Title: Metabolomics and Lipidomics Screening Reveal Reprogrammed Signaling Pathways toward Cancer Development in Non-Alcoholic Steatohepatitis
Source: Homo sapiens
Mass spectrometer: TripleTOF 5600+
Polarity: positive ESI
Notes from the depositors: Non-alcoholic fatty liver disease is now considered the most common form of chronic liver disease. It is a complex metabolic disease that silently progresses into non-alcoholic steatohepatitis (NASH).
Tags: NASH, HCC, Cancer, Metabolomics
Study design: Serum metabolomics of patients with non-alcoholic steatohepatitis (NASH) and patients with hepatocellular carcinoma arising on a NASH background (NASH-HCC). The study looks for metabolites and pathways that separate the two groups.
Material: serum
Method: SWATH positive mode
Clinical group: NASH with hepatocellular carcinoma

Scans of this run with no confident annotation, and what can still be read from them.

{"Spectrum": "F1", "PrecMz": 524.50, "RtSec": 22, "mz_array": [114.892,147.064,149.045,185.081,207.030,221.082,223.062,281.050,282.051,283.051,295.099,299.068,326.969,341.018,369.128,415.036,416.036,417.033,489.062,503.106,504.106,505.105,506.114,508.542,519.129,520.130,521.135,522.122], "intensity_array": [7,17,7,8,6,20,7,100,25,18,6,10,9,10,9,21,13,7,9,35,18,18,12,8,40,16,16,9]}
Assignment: Likely siloxane background ion.

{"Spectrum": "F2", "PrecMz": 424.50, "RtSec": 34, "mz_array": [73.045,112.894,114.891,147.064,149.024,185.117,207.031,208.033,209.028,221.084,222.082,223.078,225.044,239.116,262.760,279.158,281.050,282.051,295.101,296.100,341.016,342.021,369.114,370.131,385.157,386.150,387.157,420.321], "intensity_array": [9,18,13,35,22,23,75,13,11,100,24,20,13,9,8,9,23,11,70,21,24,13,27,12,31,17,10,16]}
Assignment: Likely siloxane background ion.

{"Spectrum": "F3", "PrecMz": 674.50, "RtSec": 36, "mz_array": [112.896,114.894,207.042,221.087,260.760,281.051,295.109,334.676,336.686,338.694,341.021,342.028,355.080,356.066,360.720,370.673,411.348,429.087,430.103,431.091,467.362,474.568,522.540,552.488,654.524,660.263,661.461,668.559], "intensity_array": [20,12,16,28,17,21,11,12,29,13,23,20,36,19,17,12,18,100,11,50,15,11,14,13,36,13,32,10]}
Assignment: Likely siloxane background ion. A better scan would help confirm this.

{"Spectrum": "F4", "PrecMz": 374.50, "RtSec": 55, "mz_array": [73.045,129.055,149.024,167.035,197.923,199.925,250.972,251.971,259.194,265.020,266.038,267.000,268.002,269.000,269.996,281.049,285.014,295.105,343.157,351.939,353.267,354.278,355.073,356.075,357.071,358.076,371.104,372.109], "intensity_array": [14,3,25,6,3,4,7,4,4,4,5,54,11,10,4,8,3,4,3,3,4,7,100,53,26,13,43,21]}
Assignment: Likely siloxane background ion.

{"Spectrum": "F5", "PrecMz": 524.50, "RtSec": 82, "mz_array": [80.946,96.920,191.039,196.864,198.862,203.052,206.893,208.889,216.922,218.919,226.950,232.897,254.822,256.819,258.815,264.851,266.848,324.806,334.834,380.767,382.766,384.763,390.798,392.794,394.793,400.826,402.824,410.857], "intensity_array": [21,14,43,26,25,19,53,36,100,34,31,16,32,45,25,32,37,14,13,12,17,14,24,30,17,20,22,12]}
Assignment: Likely siloxane background ion. A better scan would help confirm this.

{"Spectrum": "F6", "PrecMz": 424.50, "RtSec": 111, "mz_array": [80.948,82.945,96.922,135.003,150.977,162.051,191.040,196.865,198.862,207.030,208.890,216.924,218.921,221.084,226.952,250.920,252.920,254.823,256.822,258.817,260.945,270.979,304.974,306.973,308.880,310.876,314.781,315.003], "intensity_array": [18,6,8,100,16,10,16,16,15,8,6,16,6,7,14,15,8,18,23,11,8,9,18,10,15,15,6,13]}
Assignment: Likely siloxane background ion. A better scan would help confirm this.

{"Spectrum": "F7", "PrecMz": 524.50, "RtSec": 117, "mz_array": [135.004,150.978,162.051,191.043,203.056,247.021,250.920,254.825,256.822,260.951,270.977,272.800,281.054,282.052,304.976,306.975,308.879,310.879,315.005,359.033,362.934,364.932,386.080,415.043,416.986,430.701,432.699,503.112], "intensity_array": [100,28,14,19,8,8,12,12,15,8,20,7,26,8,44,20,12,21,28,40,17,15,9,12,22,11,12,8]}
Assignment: Likely siloxane background ion. A better scan would help confirm this.

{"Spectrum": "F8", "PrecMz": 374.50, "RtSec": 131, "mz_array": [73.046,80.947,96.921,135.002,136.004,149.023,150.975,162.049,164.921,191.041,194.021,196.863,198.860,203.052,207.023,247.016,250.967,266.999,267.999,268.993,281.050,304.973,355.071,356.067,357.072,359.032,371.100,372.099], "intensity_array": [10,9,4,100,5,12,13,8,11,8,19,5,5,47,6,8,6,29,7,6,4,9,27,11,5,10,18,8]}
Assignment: Likely siloxane background ion. A better scan would help confirm this.

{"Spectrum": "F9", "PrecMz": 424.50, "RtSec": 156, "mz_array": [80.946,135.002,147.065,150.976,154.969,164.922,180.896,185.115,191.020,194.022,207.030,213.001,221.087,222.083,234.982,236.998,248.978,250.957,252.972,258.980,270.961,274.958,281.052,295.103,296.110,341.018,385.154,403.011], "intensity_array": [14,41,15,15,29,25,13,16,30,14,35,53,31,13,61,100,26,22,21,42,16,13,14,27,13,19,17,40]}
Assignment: Likely siloxane background ion. A better scan would help confirm this.

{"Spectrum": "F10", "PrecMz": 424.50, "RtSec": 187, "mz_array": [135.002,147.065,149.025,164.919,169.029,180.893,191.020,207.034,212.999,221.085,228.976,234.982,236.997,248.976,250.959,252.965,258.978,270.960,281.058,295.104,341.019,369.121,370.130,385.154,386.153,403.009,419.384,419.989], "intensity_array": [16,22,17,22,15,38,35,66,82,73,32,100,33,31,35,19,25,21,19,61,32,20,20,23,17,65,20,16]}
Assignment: Likely siloxane background ion. A better scan would help confirm this.

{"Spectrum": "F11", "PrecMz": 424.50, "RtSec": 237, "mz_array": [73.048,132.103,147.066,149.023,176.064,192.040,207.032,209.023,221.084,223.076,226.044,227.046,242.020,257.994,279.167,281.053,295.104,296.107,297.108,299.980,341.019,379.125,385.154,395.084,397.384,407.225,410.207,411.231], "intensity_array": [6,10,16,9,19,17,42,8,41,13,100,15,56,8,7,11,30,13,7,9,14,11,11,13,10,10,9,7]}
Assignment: Likely siloxane background ion. A better scan would help confirm this.

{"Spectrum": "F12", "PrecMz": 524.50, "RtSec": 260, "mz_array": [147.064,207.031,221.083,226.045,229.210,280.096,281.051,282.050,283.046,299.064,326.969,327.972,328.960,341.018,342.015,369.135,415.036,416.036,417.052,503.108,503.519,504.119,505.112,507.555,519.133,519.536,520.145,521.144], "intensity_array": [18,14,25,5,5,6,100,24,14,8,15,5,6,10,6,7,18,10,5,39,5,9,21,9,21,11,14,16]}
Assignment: Likely siloxane background ion.

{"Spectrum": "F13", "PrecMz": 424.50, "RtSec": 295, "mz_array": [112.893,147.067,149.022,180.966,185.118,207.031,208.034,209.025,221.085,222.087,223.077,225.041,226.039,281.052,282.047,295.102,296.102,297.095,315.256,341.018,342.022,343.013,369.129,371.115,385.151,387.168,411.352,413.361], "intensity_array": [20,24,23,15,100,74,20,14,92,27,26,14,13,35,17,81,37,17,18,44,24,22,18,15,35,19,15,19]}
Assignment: Likely siloxane background ion.

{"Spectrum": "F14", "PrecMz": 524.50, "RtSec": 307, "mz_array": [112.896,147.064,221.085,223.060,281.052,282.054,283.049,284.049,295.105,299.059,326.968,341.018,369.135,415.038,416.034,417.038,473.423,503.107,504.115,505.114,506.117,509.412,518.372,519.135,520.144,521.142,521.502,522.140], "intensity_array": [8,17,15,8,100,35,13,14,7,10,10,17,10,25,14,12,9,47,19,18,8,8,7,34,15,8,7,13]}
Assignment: Likely siloxane background ion.

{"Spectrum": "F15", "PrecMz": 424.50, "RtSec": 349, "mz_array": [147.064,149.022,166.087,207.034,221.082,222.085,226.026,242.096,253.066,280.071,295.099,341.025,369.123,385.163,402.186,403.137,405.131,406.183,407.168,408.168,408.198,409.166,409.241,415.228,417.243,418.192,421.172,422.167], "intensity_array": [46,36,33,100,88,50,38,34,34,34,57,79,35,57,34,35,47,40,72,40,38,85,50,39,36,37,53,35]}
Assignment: Likely siloxane background ion. A better scan would help confirm this.

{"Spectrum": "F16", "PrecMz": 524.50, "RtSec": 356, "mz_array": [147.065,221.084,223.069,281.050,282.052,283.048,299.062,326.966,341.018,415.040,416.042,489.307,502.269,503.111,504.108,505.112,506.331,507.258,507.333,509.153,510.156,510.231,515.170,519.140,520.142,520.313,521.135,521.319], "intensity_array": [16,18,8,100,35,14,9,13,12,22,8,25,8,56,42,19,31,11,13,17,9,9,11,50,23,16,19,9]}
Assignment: Likely siloxane background ion.

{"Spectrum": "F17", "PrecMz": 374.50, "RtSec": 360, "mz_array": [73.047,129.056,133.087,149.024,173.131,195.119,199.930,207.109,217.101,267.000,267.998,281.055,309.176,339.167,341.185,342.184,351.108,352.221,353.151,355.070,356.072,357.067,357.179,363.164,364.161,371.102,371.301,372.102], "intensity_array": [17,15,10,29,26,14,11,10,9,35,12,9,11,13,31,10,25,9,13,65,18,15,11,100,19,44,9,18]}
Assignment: Likely siloxane background ion. A better scan would help confirm this.

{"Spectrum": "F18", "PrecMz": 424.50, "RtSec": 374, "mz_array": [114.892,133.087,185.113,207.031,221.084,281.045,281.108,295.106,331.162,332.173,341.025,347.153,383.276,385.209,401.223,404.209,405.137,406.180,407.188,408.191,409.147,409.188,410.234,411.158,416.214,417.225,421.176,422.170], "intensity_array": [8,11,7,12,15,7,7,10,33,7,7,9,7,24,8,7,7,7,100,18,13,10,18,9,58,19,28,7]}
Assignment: Likely siloxane background ion. A better scan would help confirm this.

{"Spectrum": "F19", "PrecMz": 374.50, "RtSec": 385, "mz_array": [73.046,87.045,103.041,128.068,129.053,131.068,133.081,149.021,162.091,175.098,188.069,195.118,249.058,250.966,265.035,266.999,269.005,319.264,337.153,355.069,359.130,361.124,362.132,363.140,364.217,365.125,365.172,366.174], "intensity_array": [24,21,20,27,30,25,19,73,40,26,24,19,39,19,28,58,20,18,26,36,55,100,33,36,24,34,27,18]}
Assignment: Likely siloxane background ion. A better scan would help confirm this.
